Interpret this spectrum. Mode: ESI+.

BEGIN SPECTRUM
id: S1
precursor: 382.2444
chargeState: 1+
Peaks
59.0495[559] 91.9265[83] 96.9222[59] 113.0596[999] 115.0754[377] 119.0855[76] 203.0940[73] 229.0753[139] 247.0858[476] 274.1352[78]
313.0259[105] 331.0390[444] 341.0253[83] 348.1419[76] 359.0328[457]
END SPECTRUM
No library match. Formula: undetermined. By mass alone: 119.0855 C9H11+, 115.0754 C6H11O2+, 113.0596 C6H9O2+, 59.0495 C3H7O+. Observed at 4.0 min.
